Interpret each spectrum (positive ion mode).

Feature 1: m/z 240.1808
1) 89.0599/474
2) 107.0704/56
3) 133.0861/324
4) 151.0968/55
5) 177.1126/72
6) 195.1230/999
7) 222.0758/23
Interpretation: [M+NH4]+ of C10H22O5, probably 3,6,9,12-Tetraoxatetradecan-1-ol, CCOCCOCCOCCOCCO. Likely class: Organooxygen compounds. (p = 0.73). RT = 1.7 min.
Candidates for C10H22O5 [M+NH4]+, with the chance of each: 3,6,9,12-Tetraoxatetradecan-1-ol, CCOCCOCCOCCOCCO, p=73% | something else, p=27%
Peak assignments: 89.0599 C4H9O2+ | 107.0704 C4H11O3+ (*OCCOCCO) | 151.0968 C6H15O4+ (*OCCOCCOCCO) | 177.1126 C8H17O4+ | 195.1230 C8H19O5+

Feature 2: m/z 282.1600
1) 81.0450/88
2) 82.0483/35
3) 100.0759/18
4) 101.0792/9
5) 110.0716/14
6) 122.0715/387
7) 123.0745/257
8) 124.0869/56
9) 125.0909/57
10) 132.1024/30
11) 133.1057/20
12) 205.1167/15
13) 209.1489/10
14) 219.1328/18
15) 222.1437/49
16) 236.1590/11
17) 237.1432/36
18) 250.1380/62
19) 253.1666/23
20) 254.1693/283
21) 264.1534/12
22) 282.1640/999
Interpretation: Fragments with one fitting formula: 132.1024 C6H14NO2+, 124.0869 C6H10N3+, 122.0715 C6H8N3+, 81.0450 C4H5N2+. No formula scored well. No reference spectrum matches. RT = 1.5 min

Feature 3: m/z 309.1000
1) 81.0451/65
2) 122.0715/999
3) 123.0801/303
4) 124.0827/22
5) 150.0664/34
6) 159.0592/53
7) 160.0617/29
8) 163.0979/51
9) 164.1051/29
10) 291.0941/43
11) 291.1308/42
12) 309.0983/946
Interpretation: Fragments with one fitting formula: 163.0979 C8H11N4+, 122.0715 C6H8N3+, 81.0451 C4H5N2+. No formula scored well. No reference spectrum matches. RT = 1.8 min

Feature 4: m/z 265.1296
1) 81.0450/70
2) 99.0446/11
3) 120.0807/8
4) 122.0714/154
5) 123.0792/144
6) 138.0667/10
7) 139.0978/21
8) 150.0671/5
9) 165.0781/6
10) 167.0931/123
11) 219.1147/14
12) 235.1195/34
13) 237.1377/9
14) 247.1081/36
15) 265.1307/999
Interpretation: The ion is C12H17N4O3+. This scan alone may not settle the call. (p = 0.93). RT = 1.5 min.
Peak assignments: 81.0450 C4H5N2+ | 99.0446 C5H7O2+ | 120.0807 C8H10N+ | 122.0714 C6H8N3+ | 123.0792 C6H9N3+• | 138.0667 C6H8N3O+ | 139.0978 C6H11N4+ | 167.0931 C7H11N4O+ | 235.1195 C11H15N4O2+ | 265.1307 C12H17N4O3+ precursor

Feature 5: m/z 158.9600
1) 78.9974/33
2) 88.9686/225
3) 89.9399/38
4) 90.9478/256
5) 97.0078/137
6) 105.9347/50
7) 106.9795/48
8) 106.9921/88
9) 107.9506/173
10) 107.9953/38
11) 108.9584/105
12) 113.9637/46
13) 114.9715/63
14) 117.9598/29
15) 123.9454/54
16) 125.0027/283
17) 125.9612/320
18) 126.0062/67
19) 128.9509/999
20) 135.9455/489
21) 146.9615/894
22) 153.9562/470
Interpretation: Reads as inorganic or metal-containing ion. (p = 0.80). RT = 1.5 min

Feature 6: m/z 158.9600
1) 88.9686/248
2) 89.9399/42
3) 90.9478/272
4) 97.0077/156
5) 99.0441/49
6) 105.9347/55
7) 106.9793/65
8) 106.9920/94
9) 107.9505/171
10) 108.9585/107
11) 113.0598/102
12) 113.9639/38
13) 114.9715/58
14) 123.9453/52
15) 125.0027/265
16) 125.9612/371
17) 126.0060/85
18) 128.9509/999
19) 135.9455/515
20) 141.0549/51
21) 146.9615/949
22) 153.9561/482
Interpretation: Reads as inorganic or metal-containing ion. (p = 0.80). RT = 1.9 min

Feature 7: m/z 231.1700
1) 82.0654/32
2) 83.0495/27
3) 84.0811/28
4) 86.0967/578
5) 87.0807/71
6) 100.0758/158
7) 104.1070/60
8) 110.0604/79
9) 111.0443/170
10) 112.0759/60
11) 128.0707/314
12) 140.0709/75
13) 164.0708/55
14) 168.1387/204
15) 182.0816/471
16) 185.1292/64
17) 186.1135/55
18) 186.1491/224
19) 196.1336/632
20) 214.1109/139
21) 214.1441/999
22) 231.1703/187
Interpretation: Ion C11H23N2O3+, likely [M+H]+ of C11H22N2O3; structure open. Likely class: Fatty Acyls. (p = 0.71). RT = 2.0 min.
Candidates for C11H22N2O3 [M+H]+, with the chance of each: NC(=O)CCCCC(=O)NCCCCCO (in silico), p=14% | something else, p=86%
Peak assignments: 86.0967 C5H12N+ | 87.0807 C5H11O+ | 100.0758 C5H10NO+ | 104.1070 C5H14NO+ | 110.0604 C6H8NO+ | 111.0443 C6H7O2+ | 112.0759 C6H10NO+ | 128.0707 C6H10NO2+ | 168.1387 C10H18NO+ | 185.1292 C9H17N2O2+ | 186.1135 C9H16NO3+ | 186.1491 C10H20NO2+ | 196.1336 C11H18NO2+ | 214.1441 C11H20NO3+ | 231.1703 C11H23N2O3+ precursor

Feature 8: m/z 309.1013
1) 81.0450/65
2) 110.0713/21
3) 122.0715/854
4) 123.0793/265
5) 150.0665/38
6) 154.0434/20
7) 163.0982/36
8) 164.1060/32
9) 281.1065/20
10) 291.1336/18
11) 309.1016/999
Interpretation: [M+H]+ of C13H16N4O3S; best candidate, uncertain: cycotiamine, CC(=C1CCOC(=O)S1)N(C=O)Cc1cnc(C)nc1N. (p = 0.53). RT = 2.0 min.
Candidates for C13H16N4O3S [M+H]+, with the chance of each: cycotiamine, CC(=C1CCOC(=O)S1)N(C=O)Cc1cnc(C)nc1N, p=53% | something else, p=47%
Peak assignments: 81.0450 C4H5N2+ | 122.0715 C6H8N3+ | 123.0793 C6H9N3+• | 150.0665 C7H8N3O+ | 163.0982 C8H11N4+ | 309.1016 C13H17N4O3S+ precursor

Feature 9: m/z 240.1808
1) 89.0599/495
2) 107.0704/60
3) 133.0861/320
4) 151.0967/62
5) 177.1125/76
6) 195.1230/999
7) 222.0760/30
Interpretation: [M+NH4]+ of C10H22O5, probably 3,6,9,12-Tetraoxatetradecan-1-ol, CCOCCOCCOCCOCCO. Likely class: Organooxygen compounds. (p = 0.73). RT = 1.6 min.
Candidates for C10H22O5 [M+NH4]+, with the chance of each: 3,6,9,12-Tetraoxatetradecan-1-ol, CCOCCOCCOCCOCCO, p=73% | something else, p=27%
Peak assignments: 89.0599 C4H9O2+ | 107.0704 C4H11O3+ (*OCCOCCO) | 151.0967 C6H15O4+ (*OCCOCCOCCO) | 177.1125 C8H17O4+ | 195.1230 C8H19O5+

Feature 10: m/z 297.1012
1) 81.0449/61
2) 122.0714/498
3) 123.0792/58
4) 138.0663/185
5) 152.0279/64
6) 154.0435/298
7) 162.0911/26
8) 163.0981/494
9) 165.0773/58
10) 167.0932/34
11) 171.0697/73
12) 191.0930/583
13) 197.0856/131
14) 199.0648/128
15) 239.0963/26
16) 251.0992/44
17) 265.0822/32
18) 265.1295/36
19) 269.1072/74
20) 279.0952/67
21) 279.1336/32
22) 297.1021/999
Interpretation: Best ion formula, uncertain: C12H17N4O3S+. (p = 0.59). RT = 1.4 min.
Peak assignments: 81.0449 C4H5N2+ | 122.0714 C6H8N3+ | 138.0663 C6H8N3O+ | 152.0279 C6H6N3S+ | 154.0435 C6H8N3S+ | 162.0911 C10H12NO+ | 163.0981 C8H11N4+ | 165.0773 C7H9N4O+ | 167.0932 C7H11N4O+ | 171.0697 C6H11N4S+ | 191.0930 C9H11N4O+ | 197.0856 C8H13N4S+ | 199.0648 C7H11N4OS+ | 239.0963 C10H15N4OS+ | 265.1295 C12H17N4O3+ | 269.1072 C11H17N4O2S+ | 297.1021 C12H17N4O3S+ precursor

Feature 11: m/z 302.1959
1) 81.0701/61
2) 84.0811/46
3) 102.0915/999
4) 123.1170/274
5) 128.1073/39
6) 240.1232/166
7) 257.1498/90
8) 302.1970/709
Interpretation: Ion C15H28NO5+, likely [M+H]+ of C15H27NO5; structure open. (p = 0.79). RT = 2.1 min.
Candidates for C15H27NO5 [M+H]+, with the chance of each: CC1(C)CC(OC(=O)CCC(=O)O)CC(C)(C)N1CCO, p=47% | CC(O)N1C(C)(C)CC(OC(=O)CCC(=O)O)CC1(C)C, p=3% | something else, p=50%
Peak assignments: 81.0701 C6H9+ | 84.0811 C5H10N+ | 102.0915 C5H12NO+ | 123.1170 C9H15+ | 240.1232 C12H18NO4+ | 302.1970 C15H28NO5+ precursor

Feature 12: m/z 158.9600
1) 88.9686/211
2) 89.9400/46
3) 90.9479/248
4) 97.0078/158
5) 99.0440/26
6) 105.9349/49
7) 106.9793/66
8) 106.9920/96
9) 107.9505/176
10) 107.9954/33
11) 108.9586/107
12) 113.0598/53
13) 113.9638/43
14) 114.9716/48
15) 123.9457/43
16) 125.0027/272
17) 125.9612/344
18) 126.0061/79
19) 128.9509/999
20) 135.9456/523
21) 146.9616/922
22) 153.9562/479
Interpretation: Reads as inorganic or metal-containing ion. (p = 0.80). RT = 1.7 min

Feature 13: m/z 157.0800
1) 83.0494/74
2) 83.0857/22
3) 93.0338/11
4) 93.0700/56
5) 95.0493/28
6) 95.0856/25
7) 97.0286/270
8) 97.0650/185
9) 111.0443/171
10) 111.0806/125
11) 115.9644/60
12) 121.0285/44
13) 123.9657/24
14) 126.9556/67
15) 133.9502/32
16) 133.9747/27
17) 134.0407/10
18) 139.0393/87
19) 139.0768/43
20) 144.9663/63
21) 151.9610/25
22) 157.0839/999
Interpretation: Fragments with one fitting formula: 95.0856 C7H11+, 93.0700 C7H9+, 83.0857 C6H11+. No formula scored well. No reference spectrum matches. RT = 1.6 min

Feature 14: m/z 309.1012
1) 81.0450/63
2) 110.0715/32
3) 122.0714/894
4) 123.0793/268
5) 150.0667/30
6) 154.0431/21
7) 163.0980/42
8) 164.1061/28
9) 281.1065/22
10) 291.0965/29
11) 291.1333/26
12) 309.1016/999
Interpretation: [M+H]+ of C13H16N4O3S; best candidate, uncertain: cycotiamine, CC(=C1CCOC(=O)S1)N(C=O)Cc1cnc(C)nc1N. (p = 0.53). RT = 1.9 min.
Candidates for C13H16N4O3S [M+H]+, with the chance of each: cycotiamine, CC(=C1CCOC(=O)S1)N(C=O)Cc1cnc(C)nc1N, p=53% | something else, p=47%
Peak assignments: 81.0450 C4H5N2+ | 122.0714 C6H8N3+ | 123.0793 C6H9N3+• | 163.0980 C8H11N4+ | 309.1016 C13H17N4O3S+ precursor

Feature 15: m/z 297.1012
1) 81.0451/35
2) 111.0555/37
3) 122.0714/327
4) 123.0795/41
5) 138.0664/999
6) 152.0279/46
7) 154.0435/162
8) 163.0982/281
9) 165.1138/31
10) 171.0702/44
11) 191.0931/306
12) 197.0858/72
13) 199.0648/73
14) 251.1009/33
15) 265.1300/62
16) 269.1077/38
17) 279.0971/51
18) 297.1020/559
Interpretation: Best ion formula, uncertain: C12H17N4O3S+. This scan alone may not settle the call. (p = 0.67). RT = 1.7 min.
Peak assignments: 122.0714 C6H8N3+ | 138.0664 C6H8N3O+ | 152.0279 C6H6N3S+ | 154.0435 C6H8N3S+ | 163.0982 C8H11N4+ | 171.0702 C6H11N4S+ | 191.0931 C9H11N4O+ | 197.0858 C8H13N4S+ | 199.0648 C7H11N4OS+ | 265.1300 C12H17N4O3+ | 297.1020 C12H17N4O3S+ precursor

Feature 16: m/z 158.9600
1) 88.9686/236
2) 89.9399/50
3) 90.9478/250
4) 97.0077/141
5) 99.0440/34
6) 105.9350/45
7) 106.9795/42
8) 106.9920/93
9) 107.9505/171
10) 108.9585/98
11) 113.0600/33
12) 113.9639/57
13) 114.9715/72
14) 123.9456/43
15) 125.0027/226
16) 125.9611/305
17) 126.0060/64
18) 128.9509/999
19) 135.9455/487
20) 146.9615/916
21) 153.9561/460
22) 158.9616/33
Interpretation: Reads as inorganic or metal-containing ion. (p = 0.80). RT = 1.4 min

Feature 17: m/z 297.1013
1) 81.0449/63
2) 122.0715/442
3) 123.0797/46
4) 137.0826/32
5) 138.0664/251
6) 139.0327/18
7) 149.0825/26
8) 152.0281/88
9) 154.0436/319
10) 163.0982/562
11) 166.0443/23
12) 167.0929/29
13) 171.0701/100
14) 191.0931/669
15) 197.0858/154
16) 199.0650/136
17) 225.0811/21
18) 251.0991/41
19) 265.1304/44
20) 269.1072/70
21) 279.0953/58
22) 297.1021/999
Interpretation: Best ion formula, uncertain: C12H17N4O3S+. (p = 0.59). RT = 1.5 min.
Peak assignments: 81.0449 C4H5N2+ | 122.0715 C6H8N3+ | 137.0826 C6H9N4+ | 138.0664 C6H8N3O+ | 152.0281 C6H6N3S+ | 154.0436 C6H8N3S+ | 163.0982 C8H11N4+ | 167.0929 C7H11N4O+ | 171.0701 C6H11N4S+ | 191.0931 C9H11N4O+ | 197.0858 C8H13N4S+ | 199.0650 C7H11N4OS+ | 265.1304 C12H17N4O3+ | 269.1072 C11H17N4O2S+ | 297.1021 C12H17N4O3S+ precursor

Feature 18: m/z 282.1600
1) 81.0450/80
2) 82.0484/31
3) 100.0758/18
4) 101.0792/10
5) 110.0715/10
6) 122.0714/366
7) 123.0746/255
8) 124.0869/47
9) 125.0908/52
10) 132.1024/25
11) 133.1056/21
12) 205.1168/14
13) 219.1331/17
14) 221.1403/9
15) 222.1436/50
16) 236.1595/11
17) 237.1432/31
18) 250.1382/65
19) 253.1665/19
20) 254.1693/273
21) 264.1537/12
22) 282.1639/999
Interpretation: Fragments with one fitting formula: 132.1024 C6H14NO2+, 124.0869 C6H10N3+, 122.0714 C6H8N3+, 100.0758 C5H10NO+, 81.0450 C4H5N2+. No formula scored well. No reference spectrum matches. RT = 1.7 min

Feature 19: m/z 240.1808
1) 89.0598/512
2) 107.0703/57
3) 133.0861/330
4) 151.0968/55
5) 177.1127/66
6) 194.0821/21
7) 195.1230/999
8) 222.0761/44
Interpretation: [M+NH4]+ of C10H22O5, probably 3,6,9,12-Tetraoxatetradecan-1-ol, CCOCCOCCOCCOCCO. Likely class: Organooxygen compounds. (p = 0.73). RT = 1.5 min.
Candidates for C10H22O5 [M+NH4]+, with the chance of each: 3,6,9,12-Tetraoxatetradecan-1-ol, CCOCCOCCOCCOCCO, p=73% | something else, p=27%
Peak assignments: 89.0598 C4H9O2+ | 107.0703 C4H11O3+ (*OCCOCCO) | 151.0968 C6H15O4+ (*OCCOCCOCCO) | 177.1127 C8H17O4+ | 195.1230 C8H19O5+

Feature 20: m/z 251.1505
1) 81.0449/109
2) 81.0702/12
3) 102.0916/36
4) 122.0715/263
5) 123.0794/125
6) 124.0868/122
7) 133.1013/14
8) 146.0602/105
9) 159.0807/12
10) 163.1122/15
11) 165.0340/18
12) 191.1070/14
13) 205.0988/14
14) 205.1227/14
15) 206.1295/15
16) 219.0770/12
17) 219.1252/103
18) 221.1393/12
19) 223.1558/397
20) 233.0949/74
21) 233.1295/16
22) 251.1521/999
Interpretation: Ion C12H19N4O2+, likely [M+H]+ of C12H18N4O2; structure open. Likely class: Diazines. (p = 0.73). RT = 1.8 min.
Candidates for C12H18N4O2 [M+H]+, with the chance of each: CC(=CCCO)N(C=O)Cc1cnc(C)nc1N, p=15% | CCC(=O)C(C)N(C=O)Cc1cnc(C)nc1N (in silico), p=6% | something else, p=79%
Peak assignments: 81.0449 C4H5N2+ | 102.0916 C5H12NO+ | 122.0715 C6H8N3+ | 123.0794 C6H9N3+• | 124.0868 C6H10N3+ | 146.0602 C9H8NO+ | 219.1252 C11H15N4O+ | 223.1558 C11H19N4O+ | 251.1521 C12H19N4O2+ precursor

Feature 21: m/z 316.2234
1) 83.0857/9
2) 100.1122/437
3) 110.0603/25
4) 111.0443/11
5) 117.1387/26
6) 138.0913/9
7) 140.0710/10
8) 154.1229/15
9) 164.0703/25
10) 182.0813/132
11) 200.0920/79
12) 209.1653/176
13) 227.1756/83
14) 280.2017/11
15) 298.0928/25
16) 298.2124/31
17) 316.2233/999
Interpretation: Best ion formula, uncertain: C15H30N3O4+. (p = 0.73). RT = 1.8 min.
Peak assignments: 100.1122 C6H14N+ | 110.0603 C6H8NO+ | 117.1387 C6H17N2+ | 164.0703 C9H10NO2+ | 200.0920 C9H14NO4+ | 209.1653 C12H21N2O+ | 227.1756 C12H23N2O2+ | 298.2124 C15H28N3O3+ | 316.2233 C15H30N3O4+ precursor

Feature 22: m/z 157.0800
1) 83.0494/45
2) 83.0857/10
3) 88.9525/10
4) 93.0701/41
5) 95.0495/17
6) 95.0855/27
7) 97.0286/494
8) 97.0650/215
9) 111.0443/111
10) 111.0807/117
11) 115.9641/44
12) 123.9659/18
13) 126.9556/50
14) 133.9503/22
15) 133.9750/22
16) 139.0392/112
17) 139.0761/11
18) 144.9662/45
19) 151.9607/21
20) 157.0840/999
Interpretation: Fragments with one fitting formula: 95.0855 C7H11+, 93.0701 C7H9+. No formula scored well. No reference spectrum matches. RT = 1.8 min

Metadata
Organism or sample type: Pseudo-nitzschia multiseries
Mass spectrometer: Q-Exactive
Study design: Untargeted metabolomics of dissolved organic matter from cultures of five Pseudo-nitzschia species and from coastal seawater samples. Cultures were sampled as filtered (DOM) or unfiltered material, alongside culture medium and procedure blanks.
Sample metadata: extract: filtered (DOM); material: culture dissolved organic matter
Study: Pseudonitzschia Metabolomes
